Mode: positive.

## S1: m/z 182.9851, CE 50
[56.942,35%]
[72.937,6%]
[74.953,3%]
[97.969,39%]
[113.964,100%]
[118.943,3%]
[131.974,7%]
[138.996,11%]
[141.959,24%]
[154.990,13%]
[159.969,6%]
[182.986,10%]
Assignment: Likely inorganic or metal-containing ion. (p = 0.80). Eluted at 2 s.

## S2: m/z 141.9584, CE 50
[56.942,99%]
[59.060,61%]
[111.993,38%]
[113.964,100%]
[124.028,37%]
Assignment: Likely inorganic or metal-containing ion. This scan alone may not settle the call. (p = 0.78). Eluted at 2 s.

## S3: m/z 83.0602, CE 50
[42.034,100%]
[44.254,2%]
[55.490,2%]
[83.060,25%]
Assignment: Ion formula C4H7N2+; adduct and structure open. This scan alone may not settle the call. (p = 0.98). Eluted at 2 s.

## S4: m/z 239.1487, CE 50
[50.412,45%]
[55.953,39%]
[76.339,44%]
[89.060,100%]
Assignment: Ion formula C10H23O6+; adduct and structure open. This scan alone may not settle the call. Much of the strong signal is not assigned to this ion. Eluted at 2 s.

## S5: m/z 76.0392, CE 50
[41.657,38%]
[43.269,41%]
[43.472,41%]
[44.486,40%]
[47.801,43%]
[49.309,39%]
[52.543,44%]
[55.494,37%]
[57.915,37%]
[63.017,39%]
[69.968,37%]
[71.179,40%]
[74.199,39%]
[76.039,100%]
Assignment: Tentative composition C2H6NO2+. Much of the strong signal is not assigned to this ion. Eluted at 2 s.

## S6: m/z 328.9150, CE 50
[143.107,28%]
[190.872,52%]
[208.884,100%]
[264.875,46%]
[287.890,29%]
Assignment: Likely inorganic or metal-containing ion. (p = 0.65). Eluted at 2 s.

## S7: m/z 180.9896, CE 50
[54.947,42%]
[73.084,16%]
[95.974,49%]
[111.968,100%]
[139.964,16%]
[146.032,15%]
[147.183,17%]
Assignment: Likely inorganic or metal-containing ion. (p = 0.80). Eluted at 2 s.

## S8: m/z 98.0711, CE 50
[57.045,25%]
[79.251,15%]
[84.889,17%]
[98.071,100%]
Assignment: Ion formula C4H8N3+; adduct and structure open. This scan alone may not settle the call. Eluted at 2 s.

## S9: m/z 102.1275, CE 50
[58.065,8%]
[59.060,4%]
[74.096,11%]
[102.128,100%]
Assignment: Mass differences fit C2H4 to 74.096. Assigned ions: 74.096 C4H12N+, 58.065 C3H8N+. [M+H]+ of C6H15N; best candidate, uncertain: Triethylamine, CCN(CC)CC. (p = 0.61). Eluted at 2 s.
Candidates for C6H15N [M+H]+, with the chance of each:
Triethylamine, CCN(CC)CC 0.61
hexylamine, CCCCCCN 0.03
something else 0.36

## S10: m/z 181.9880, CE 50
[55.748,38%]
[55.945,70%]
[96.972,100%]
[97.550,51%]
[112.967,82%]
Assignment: Likely inorganic or metal-containing ion. (p = 0.80). Eluted at 3 s.

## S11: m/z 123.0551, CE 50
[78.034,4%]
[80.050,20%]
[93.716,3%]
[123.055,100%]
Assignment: Mass differences fit HNCO to 80.050, CH3NO to 78.034. [M+H]+ of C6H6N2O; probably Nicotinamide, NC(=O)c1cccnc1 or a near isomer. (p = 0.80). Eluted at 3 s.
Candidates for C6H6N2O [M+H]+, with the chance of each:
Nicotinamide, NC(=O)c1cccnc1 0.44
Isonicotinamide, NC(=O)c1ccncc1 0.04
something else 0.52

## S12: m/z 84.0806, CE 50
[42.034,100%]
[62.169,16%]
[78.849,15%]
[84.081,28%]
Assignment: Mass differences fit C3H6 to 42.034. C5H10N+; most likely C5H9N as [M+H]+. No structure assigned. Class: Organonitrogen compounds. This scan alone may not settle the call. (p = 0.83). Eluted at 3 s.
Candidates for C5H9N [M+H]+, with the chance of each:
Isovaleronitrile, CC(C)CC#N 0.29
something else 0.71

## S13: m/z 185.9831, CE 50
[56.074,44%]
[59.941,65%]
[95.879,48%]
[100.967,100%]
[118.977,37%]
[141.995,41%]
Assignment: Likely inorganic or metal-containing ion. This scan alone may not settle the call. (p = 0.78). Eluted at 3 s.

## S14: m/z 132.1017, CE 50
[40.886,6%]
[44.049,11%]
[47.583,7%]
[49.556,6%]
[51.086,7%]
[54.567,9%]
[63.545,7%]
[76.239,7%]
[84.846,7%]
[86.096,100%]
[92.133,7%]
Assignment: Mass differences fit CH2O2 to 86.096. Fragments: 86.096 C5H12N+, 44.049 C2H6N+. C6H14NO2+; most likely C6H13NO2 as [M+H]+. No structure assigned. (p = 0.99). Eluted at 3 s.
Candidates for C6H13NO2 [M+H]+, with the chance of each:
Leucine, CC(C)CC(N)C(=O)O 0.38
something else 0.62

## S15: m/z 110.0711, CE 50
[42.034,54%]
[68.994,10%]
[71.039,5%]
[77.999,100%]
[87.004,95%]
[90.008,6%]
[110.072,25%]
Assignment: Ion formula C5H8N3+; adduct and structure open. This scan alone may not settle the call. Much of the strong signal is not assigned to this ion. The spectrum may be mixed. Eluted at 3 s.

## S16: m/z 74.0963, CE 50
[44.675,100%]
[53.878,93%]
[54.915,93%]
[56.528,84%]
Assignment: Ion formula C4H12N+; adduct and structure open. This scan alone may not settle the call. Much of the strong signal is not assigned to this ion. Eluted at 4 s.

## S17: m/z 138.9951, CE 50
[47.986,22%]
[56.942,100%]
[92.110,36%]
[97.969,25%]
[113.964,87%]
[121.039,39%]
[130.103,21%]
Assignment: Likely inorganic or metal-containing ion. (p = 0.65). Eluted at 4 s.

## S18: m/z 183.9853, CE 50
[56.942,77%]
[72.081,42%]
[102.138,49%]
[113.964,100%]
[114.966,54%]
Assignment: Likely inorganic or metal-containing ion. (p = 0.65). Eluted at 4 s.

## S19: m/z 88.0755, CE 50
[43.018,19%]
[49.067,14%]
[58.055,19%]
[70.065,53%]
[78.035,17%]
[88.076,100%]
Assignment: Mass differences fit H2O to 70.065, C2H7N to 43.018. Fragment formulas: 70.065 C4H8N+, 43.018 C2H3O+. C4H10NO+; most likely C4H9NO as [M+H]+. No structure assigned. (p = 0.88). Eluted at 4 s.
Candidates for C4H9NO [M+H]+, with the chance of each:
2-(1-Aziridinyl)ethanol, OCCN1CC1 0.32
(1-methylaziridin-2-yl)methanol, CN1CC1CO 0.05
3-aminobut-3-en-2-ol, C=C(N)C(C)O 0.05
something else 0.58

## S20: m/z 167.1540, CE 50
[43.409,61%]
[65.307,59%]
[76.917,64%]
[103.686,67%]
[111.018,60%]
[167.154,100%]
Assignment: Ion formula C10H19N2+; adduct and structure open. This scan alone may not settle the call. Much of the strong signal is not assigned to this ion. Eluted at 4 s.

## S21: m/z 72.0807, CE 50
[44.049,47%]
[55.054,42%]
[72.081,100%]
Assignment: Mass differences fit NH3 to 55.054, C2H4 to 44.049. Fragment formulas: 55.054 C4H7+, 44.049 C2H6N+. C4H10N+; most likely C4H9N as [M+H]+. No structure assigned. (p = 0.88). Eluted at 4 s.
Candidates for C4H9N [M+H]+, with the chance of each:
Pyrrolidine, C1CCNC1 0.18
butan-1-imine, CCCC=N 0.03
something else 0.79

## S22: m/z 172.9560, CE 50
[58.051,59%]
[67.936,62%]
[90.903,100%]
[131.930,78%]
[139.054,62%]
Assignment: Likely inorganic or metal-containing ion. (p = 0.65). Eluted at 4 s.

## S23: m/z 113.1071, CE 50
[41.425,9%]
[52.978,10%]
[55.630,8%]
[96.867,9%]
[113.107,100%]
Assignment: Ion formula C6H13N2+; adduct and structure open. This scan alone may not settle the call. Eluted at 4 s.

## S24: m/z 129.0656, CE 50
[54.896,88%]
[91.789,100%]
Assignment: Ion formula C5H9N2O2+; adduct and structure open. This scan alone may not settle the call. Much of the strong signal is not assigned to this ion. Eluted at 4 s.

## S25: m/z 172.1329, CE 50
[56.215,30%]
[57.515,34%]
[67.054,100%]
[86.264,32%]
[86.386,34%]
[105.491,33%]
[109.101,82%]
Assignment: Ion formula C9H18NO2+; adduct and structure open. (p = 1.00). Eluted at 4 s.

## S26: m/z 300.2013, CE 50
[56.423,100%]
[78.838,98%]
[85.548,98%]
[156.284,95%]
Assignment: Ion formula C12H30NO7+; adduct and structure open. This scan alone may not settle the call. Much of the strong signal is not assigned to this ion. Eluted at 5 s.

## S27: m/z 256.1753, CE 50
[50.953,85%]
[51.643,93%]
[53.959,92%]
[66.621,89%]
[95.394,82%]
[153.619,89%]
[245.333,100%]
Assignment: Ion formula C10H26NO6+; adduct and structure open. Another ion of the same compound would help confirm this. Much of the strong signal is not assigned to this ion. Eluted at 5 s.

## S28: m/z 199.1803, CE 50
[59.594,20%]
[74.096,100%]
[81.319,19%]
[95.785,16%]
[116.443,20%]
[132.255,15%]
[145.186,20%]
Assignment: Ion formula C11H23N2O+; adduct and structure open. This scan alone may not settle the call. Much of the strong signal is not assigned to this ion. Eluted at 5 s.

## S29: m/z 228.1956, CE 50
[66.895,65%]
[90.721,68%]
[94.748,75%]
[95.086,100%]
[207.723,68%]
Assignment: Ion formula C13H26NO2+; adduct and structure open. This scan alone may not settle the call. Much of the strong signal is not assigned to this ion. Eluted at 5 s.

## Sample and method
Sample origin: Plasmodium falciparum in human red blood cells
MS platform: Thermo Orbitrap Exploris 240
Dose: 41 µM
Health: infected
Strain: PfD7-GFP
Material: red blood cells
Time: 8 h
Run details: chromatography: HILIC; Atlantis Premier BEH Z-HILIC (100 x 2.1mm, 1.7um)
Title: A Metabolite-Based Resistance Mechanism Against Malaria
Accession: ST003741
